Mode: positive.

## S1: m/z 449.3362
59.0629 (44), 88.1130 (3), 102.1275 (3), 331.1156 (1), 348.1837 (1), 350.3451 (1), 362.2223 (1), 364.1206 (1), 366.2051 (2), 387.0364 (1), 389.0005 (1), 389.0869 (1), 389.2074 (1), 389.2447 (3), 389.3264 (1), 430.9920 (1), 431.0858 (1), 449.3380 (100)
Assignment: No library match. No confident formula. Low-mass fragments fit 102.1275 C6H16N+, 88.1130 C5H14N+. Elutes at 697 s.

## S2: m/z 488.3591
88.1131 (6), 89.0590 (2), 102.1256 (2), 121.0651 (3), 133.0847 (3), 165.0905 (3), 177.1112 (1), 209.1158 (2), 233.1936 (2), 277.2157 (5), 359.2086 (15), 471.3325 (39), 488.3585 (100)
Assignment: Tentatively CC(C)(C)CC(C)(C)c1ccc(OCCOCCOCCOCCOCCOCCO)cc1 or a related isomer (C26H46O7, [M+NH4]+). Class: Benzene and substituted derivatives. Estimated probability 0.53. Elutes at 739 s.
Assigned peaks: 488.3585: precursor; 471.3325: C26H47O7+ loss of NH3; 359.2086: C18H31O7+; 165.0905: C10H13O2+; 121.0651: C8H9O+
Ranked candidates for C26H46O7 [M+NH4]+: CC(C)(C)CC(C)(C)c1ccc(OCCOCCOCCOCCOCCOCCO)cc1, p=0.45; something else, p=0.55

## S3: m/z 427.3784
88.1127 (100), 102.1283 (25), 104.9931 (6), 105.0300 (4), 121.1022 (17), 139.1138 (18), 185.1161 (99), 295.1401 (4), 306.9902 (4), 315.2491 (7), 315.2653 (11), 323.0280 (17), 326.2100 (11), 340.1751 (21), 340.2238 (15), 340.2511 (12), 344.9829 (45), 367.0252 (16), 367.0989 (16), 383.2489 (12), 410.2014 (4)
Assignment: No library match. No confident formula. Low-mass fragments fit 121.1022 C9H13+, 102.1283 C6H16N+, 88.1127 C5H14N+. Elutes at 742 s.

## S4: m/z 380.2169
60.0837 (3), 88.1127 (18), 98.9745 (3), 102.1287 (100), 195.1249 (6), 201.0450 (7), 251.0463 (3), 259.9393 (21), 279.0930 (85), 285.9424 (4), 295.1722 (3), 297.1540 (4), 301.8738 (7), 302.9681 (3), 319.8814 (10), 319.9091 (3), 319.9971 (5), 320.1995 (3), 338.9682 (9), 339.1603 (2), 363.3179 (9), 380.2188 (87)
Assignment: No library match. No confident formula. Low-mass fragments fit 102.1287 C6H16N+, 88.1127 C5H14N+. Elutes at 753 s.

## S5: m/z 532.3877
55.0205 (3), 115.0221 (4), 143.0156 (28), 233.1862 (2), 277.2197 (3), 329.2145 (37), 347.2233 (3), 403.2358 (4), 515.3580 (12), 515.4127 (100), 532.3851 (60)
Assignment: Ion formula probably C28H54NO8+. Elutes at 757 s.

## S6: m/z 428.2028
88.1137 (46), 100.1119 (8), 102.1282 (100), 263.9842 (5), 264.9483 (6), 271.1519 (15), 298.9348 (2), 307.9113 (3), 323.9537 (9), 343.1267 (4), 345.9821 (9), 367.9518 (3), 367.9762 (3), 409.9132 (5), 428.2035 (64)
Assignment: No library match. No confident formula. Low-mass fragments fit 102.1282 C6H16N+, 100.1119 C6H14N+. Elutes at 760 s.

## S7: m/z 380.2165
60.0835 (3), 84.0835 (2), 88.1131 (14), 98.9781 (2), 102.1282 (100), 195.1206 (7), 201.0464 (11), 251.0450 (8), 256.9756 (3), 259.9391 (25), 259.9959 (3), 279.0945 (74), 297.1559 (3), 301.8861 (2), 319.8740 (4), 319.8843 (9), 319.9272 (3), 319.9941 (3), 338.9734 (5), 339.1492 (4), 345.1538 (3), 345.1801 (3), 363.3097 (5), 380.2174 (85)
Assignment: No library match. Tentative formulas, best first: C23H30N3S+ (score 0.13, explains 49%). Low-mass fragments fit 102.1282 C6H16N+, 88.1131 C5H14N+. Elutes at 775 s.

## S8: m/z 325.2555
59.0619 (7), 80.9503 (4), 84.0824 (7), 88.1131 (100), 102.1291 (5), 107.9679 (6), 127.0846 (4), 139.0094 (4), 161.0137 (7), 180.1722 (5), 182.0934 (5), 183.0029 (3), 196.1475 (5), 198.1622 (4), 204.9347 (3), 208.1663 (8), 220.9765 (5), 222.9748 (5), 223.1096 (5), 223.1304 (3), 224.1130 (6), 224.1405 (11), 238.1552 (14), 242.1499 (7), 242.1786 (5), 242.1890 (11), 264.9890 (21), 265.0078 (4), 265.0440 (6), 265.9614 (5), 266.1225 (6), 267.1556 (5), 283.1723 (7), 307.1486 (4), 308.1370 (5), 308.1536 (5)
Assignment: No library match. No confident formula. Low-mass fragments fit 102.1291 C6H16N+, 88.1131 C5H14N+. Elutes at 776 s.

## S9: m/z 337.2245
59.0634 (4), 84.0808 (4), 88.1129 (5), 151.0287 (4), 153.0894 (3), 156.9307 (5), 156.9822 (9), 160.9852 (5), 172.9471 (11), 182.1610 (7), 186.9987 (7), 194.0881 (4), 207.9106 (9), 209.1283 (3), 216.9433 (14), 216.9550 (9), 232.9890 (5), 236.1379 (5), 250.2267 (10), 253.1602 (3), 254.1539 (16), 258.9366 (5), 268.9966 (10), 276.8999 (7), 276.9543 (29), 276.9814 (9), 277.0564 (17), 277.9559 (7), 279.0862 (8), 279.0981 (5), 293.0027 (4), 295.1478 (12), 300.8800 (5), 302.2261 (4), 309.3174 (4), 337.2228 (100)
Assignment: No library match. No confident formula. Low-mass fragments fit 88.1129 C5H14N+, 84.0808 C5H10N+. Elutes at 777 s.

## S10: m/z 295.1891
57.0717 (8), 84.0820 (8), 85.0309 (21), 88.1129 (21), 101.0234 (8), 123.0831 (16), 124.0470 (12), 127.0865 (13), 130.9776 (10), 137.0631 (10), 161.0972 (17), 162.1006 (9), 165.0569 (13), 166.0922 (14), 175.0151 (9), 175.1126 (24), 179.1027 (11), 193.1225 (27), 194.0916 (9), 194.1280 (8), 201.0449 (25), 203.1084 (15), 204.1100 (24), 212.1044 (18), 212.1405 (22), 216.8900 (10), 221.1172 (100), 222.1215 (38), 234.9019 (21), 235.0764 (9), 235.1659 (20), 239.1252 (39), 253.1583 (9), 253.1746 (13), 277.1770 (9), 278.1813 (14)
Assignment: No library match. No confident formula. Low-mass fragments fit 101.0234 C4H5O3+, 88.1129 C5H14N+, 84.0820 C5H10N+. Elutes at 781 s.

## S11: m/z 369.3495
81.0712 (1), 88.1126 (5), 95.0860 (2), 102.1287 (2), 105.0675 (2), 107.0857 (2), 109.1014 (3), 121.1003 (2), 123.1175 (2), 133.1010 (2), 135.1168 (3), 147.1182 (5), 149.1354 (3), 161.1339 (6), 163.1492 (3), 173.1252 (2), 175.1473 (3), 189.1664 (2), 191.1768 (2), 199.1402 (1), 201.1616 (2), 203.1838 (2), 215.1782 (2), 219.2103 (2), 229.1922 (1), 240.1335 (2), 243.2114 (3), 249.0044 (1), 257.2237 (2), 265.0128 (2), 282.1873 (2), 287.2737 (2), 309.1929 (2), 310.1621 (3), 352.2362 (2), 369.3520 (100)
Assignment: Ion formula probably C27H45+. Elutes at 791 s.

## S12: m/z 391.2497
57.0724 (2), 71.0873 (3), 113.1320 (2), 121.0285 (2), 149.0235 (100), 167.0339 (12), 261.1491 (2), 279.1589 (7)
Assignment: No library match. Tentative formulas, best first: C23H35O5+ (score 0.35, explains 87%). Elutes at 792 s.

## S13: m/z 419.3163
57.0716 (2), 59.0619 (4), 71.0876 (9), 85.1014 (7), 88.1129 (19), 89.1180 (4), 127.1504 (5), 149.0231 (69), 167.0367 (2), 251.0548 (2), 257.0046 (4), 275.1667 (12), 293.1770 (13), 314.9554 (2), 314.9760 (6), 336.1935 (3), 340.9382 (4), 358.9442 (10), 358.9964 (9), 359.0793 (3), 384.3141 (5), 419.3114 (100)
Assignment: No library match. No confident formula. Low-mass fragments fit 88.1129 C5H14N+, 85.1014 C6H13+. Elutes at 807 s.

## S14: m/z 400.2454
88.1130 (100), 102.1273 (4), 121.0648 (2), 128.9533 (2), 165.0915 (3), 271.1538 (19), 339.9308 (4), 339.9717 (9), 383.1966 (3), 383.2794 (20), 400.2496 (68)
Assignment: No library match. Tentative formulas, best first: C17H39NO7P+ (score 0.22, explains 51%). Low-mass fragments fit 88.1130 C5H14N+. Elutes at 813 s.

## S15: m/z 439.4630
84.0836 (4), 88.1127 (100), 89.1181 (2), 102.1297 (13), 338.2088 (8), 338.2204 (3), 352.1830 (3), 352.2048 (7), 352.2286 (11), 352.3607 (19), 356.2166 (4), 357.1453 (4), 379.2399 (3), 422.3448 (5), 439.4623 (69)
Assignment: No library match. Tentative formulas, best first: C28H59N2O+ (score 0.09, explains 26%). Low-mass fragments fit 88.1127 C5H14N+. Elutes at 822 s.

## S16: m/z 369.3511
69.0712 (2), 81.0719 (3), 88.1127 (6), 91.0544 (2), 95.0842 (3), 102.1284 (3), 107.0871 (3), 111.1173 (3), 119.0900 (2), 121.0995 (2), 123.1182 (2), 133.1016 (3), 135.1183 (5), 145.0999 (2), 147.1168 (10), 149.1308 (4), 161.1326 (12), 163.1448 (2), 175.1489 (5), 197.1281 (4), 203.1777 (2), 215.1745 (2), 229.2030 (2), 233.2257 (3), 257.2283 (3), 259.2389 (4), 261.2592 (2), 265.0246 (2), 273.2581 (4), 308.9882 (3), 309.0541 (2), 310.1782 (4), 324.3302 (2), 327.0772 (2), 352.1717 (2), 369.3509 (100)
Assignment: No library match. No confident formula. Losses from the precursor: CH3NO to 324.3302. Low-mass fragments fit 161.1326 C12H17+, 147.1168 C11H15+, 133.1016 C10H13+, 123.1182 C9H15+, 111.1173 C8H15+, 102.1284 C6H16N+, 91.0544 C7H7+, 88.1127 C5H14N+. Commonly read as 91.0544 (benzyl or tropylium), though other structures fit. Elutes at 850 s.

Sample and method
Sample origin: Mus musculus
Enos background: +/+
Health: diabetic
Material: plasma
Genotype: db/db
Study: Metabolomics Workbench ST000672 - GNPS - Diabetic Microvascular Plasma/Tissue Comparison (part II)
